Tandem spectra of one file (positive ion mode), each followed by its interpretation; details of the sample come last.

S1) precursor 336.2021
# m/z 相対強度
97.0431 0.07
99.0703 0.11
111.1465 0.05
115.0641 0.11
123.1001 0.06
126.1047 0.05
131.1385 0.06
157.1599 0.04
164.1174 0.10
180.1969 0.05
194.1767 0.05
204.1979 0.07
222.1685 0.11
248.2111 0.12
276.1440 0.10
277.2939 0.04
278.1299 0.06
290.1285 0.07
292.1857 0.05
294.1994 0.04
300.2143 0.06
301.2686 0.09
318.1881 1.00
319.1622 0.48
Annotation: Tentative composition C15H30NO7+. This ion alone may not settle the call. Elutes at 5.0 min.

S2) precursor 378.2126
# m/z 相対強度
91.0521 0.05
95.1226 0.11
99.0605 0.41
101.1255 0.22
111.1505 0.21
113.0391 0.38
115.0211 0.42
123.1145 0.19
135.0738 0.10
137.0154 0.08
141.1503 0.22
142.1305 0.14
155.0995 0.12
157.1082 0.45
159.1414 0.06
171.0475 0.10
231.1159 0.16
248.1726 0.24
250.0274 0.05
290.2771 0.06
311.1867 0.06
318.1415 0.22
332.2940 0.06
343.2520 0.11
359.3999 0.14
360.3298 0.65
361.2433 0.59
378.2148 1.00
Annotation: Small ions: 157.1082 C6H13N4O+, 113.0391 C9H5+. No formula scored well. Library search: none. Elutes at 5.1 min.

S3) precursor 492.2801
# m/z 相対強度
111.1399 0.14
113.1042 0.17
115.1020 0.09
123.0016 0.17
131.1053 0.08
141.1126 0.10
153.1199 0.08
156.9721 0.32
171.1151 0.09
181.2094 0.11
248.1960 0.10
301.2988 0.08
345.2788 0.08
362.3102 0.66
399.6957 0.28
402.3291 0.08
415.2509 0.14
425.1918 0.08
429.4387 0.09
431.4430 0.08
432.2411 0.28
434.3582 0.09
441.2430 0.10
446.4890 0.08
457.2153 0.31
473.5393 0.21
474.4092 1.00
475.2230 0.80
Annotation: Ion formula C23H42NO10+; adduct and structure open. This scan alone may not settle the call. Much of the strong signal is not assigned to this ion. Elutes at 5.1 min.

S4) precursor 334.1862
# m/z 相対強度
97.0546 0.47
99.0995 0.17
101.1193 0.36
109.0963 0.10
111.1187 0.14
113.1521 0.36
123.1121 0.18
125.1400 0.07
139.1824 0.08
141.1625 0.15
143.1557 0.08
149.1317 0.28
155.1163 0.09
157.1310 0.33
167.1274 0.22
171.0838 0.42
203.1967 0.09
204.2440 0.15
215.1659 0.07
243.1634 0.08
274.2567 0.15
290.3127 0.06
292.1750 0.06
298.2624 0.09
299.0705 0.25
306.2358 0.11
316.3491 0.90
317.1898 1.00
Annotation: Ion formula C15H28NO7+; adduct and structure open. This scan alone may not settle the call. Elutes at 5.3 min.

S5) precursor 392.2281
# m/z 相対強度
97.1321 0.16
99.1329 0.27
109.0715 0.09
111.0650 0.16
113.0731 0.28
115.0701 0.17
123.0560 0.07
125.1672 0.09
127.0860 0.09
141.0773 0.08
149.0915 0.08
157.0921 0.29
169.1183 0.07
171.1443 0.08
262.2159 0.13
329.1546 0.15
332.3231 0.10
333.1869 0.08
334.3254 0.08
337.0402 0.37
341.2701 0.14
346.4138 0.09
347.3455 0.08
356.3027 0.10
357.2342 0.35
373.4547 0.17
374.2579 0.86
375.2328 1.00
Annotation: Tentative composition C18H34NO8+. This scan alone may not settle the call. Much of the strong signal is not assigned to this ion. Elutes at 5.3 min.

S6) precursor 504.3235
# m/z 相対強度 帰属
97.0647 0.04 C6H9O+
99.0439 0.04
113.0596 0.03
169.0859 0.03
319.1103 0.05 C17H20O4P+
375.1722 1.00 C21H28O4P+
431.2350 0.65 C25H36O4P+ loss of C4H11N
487.2969 0.18 C29H44O4P+ loss of NH3
Annotation: Tentative composition C29H47NO4P+. (p = 0.59). Elutes at 5.3 min.
Ranked candidates for C29H43O4P [M+NH4]+: CC(C)(C)c1cc2c(c(C(C)(C)C)c1)OP(=O)(O)Oc1c(cc(C(C)(C)C)cc1C(C)(C)C)C2, p=47% | other, p=53%

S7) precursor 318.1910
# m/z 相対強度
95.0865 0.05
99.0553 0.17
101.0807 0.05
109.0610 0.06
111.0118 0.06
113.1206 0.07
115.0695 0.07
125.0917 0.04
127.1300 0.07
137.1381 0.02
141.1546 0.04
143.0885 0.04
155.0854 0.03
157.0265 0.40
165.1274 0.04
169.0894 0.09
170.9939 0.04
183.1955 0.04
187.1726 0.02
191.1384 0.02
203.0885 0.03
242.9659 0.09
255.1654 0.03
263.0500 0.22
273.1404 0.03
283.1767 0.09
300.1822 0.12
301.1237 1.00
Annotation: Ion formula C15H28NO6+; adduct and structure open. This scan alone may not settle the call. Much of the strong signal is not assigned to this ion. Elutes at 5.4 min.

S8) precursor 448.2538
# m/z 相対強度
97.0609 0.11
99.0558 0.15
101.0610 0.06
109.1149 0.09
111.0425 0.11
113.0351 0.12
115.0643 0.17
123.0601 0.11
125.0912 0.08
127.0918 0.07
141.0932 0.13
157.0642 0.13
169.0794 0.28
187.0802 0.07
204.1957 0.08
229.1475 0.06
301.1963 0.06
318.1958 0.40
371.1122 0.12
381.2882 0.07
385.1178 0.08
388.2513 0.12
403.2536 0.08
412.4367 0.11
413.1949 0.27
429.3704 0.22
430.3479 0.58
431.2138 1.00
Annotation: Small ions: 113.0351 C4H5N2O2+, 99.0558 C4H7N2O+. No formula scored well. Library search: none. Elutes at 5.4 min.

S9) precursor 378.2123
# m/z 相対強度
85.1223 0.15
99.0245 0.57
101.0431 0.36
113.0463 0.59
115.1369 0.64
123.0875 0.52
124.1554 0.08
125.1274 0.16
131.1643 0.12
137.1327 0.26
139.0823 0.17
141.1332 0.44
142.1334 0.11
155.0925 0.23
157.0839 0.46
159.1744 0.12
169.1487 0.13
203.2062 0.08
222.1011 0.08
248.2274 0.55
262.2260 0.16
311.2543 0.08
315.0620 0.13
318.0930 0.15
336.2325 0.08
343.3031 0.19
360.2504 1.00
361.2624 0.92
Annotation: Small ions: 159.1744 C10H23O+, 155.0925 C6H11N4O+, 142.1334 C7H16N3+, 137.1327 C10H17+. No formula scored well. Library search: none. Elutes at 5.4 min.

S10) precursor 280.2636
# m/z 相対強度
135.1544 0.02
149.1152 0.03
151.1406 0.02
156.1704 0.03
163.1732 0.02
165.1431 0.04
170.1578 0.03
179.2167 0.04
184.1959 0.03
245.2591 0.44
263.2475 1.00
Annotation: Ion formula C18H34NO+; adduct and structure open. This scan alone may not settle the call. Much of the strong signal is not assigned to this ion. Elutes at 5.6 min.

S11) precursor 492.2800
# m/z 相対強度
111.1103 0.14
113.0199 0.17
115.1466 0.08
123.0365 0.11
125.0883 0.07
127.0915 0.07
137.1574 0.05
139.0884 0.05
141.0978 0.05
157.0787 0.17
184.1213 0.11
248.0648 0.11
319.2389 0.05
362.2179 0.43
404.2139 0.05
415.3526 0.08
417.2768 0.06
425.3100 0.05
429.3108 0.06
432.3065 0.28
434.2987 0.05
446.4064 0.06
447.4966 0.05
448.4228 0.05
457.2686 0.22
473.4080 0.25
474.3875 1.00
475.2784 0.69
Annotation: Ion formula C23H42NO10+; adduct and structure open. This scan alone may not settle the call. Elutes at 5.6 min.

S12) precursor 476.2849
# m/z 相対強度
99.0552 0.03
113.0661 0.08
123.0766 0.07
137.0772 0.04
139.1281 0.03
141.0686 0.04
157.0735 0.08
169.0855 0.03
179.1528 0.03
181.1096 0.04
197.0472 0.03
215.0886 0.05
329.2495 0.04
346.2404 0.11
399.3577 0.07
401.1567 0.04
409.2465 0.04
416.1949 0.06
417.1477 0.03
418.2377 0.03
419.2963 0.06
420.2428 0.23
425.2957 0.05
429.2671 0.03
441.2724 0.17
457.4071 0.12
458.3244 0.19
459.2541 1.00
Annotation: Tentative composition C23H42NO9+. This scan alone may not settle the call. Elutes at 5.7 min.

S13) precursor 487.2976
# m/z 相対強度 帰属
319.1096 0.17 C17H20O4P+
375.1723 1.00 C21H28O4P+
431.2351 0.14 C25H36O4P+ loss of C4H8
Annotation: [M+H]+ of C29H43O4P; best candidate, uncertain: CC(C)(C)c1cc2c(c(C(C)(C)C)c1)OP(=O)(O)Oc1c(cc(C(C)(C)C)cc1C(C)(C)C)C2. (p = 0.54). Elutes at 5.9 min.
Ranked candidates for C29H43O4P [M+H]+: CC(C)(C)c1cc2c(c(C(C)(C)C)c1)OP(=O)(O)Oc1c(cc(C(C)(C)C)cc1C(C)(C)C)C2, p=54% | CC(C)(C)c1ccc2c(C(C)(C)C)c1Cc1c(C(C)(C)C)ccc(c1C(C)(C)C)OP(=O)(O)O2, p=4% | COP1(=O)Oc2c(cc(C(C)(C)C)cc2C(C)(C)C)-c2cc(C(C)(C)C)cc(C(C)(C)C)c2O1, p=4% | CC(C)(C)c1cc2c(c(C(C)(C)C)c1)Cc1c(cc(C(C)(C)C)cc1C(C)(C)C)OP(=O)(O)O2, p=4% | other, p=34%

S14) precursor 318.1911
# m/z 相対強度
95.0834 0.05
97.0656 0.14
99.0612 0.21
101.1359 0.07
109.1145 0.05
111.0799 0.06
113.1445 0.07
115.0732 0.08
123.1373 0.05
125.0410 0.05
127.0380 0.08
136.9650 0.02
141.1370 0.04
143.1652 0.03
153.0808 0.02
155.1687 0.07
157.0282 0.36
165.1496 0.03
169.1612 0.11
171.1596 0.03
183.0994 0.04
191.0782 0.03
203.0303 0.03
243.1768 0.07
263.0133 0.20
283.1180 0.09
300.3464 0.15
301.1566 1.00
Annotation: Ion formula C15H28NO6+; adduct and structure open. This scan alone may not settle the call. Much of the strong signal is not assigned to this ion. Elutes at 6.2 min.

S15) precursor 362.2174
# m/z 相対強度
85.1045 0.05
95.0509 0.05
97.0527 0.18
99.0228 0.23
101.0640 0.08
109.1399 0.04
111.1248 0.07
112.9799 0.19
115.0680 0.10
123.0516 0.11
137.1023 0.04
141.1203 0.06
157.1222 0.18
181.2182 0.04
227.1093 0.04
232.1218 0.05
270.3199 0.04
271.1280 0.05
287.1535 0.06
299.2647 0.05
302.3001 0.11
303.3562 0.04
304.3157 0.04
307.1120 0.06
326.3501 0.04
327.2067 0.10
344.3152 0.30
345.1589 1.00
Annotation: Ion formula C17H32NO7+; adduct and structure open. This scan alone may not settle the call. Elutes at 6.3 min.

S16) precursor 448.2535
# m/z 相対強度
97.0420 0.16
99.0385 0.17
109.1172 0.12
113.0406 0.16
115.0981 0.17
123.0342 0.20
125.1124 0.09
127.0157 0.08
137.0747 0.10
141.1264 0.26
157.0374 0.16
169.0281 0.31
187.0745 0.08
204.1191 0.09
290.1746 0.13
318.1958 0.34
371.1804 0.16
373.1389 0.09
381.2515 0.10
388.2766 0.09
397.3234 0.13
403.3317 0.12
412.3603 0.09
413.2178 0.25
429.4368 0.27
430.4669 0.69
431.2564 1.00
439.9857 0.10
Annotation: Losses from the precursor: H2O + NH3 to 413.2178. Small ions: 115.0981 C4H11N4+. No formula scored well. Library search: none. Elutes at 6.3 min.

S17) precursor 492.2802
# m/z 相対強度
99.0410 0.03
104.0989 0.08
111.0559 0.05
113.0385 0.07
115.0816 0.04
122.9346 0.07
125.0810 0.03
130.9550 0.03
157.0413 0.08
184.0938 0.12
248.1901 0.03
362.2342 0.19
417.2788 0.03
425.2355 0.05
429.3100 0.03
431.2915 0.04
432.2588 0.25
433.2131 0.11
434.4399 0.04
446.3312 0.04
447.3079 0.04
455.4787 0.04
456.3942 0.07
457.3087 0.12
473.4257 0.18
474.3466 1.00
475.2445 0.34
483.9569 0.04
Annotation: Ion formula C23H42NO10+; adduct and structure open. This scan alone may not settle the call. Elutes at 6.3 min.

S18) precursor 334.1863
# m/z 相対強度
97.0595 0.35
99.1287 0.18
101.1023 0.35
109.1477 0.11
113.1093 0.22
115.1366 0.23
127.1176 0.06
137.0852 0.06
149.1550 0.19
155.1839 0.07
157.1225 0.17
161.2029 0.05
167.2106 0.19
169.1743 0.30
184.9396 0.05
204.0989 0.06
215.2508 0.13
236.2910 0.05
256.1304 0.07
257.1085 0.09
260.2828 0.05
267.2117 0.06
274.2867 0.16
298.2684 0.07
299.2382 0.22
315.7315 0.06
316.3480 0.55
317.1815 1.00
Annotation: Ion formula C15H28NO7+; adduct and structure open. This scan alone may not settle the call. Elutes at 6.4 min.

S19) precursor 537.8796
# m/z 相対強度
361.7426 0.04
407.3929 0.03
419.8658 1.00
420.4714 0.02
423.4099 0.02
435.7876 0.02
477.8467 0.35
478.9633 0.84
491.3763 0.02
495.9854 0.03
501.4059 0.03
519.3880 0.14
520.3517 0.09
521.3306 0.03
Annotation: Likely inorganic or metal-containing ion. This scan alone may not settle the call. (p = 0.78). Elutes at 6.4 min.

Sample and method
Source: Homo sapiens
Mass spectrometer: LTQ Velos ETD
Clinical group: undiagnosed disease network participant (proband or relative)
Material: blood plasma
Method: LC-MS/MS lipidomics positive mode
Study: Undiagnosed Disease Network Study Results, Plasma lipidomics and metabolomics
